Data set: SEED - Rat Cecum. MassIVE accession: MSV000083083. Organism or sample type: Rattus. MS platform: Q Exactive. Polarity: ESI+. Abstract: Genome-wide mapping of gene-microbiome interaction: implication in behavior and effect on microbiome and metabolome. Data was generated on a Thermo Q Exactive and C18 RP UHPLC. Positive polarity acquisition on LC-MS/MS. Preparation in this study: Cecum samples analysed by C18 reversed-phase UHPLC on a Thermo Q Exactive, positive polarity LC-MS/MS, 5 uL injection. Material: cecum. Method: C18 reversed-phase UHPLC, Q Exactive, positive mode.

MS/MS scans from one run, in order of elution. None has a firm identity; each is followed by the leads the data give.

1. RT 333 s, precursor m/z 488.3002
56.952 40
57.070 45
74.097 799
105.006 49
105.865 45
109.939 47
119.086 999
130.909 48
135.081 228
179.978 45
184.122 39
Ranked ion formulas (unconfirmed): C28H42NO6+, score 0.67. Under C28H42NO6+: peaks explained: 135.081 C9H11O+, 119.086 C9H11+, 74.097 C4H12N+, 57.070 C4H9+.

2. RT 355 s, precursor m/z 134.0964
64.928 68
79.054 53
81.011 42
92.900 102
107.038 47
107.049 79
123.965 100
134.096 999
Ion formula probably C9H12N+.

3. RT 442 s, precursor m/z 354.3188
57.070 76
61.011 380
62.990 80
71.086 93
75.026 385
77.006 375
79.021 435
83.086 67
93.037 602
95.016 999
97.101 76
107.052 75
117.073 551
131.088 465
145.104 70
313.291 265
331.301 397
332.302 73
Small ions: 97.101 C7H13+, 83.086 C6H11+, 71.086 C5H11+, 57.070 C4H9+.

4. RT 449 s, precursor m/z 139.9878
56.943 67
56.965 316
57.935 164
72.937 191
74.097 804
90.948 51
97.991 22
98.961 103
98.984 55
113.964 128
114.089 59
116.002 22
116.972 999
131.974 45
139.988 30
Likely inorganic or metal-containing ion.

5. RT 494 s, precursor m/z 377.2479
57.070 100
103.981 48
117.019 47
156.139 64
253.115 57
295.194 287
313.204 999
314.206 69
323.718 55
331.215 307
Small ions: 156.139 C9H18NO+, 57.070 C4H9+.

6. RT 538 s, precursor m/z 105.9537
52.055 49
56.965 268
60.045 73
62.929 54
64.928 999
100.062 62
Likely inorganic or metal-containing ion.

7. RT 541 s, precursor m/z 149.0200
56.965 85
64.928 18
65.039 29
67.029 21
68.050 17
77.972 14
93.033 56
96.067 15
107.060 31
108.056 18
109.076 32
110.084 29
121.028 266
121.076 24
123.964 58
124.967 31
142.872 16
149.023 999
Small ions: 65.039 C5H5+.

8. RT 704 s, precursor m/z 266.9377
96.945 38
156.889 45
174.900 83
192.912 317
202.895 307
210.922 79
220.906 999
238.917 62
Likely inorganic or metal-containing ion.

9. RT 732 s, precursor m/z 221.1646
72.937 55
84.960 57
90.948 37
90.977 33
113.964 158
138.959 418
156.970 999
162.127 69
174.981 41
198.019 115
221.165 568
Likely inorganic or metal-containing ion.

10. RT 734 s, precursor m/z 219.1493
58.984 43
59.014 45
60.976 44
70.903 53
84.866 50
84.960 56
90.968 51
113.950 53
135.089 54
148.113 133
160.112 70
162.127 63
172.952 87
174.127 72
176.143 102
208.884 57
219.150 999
Likely formula C13H18N2O ([M+H]+, ion C13H19N2O+).
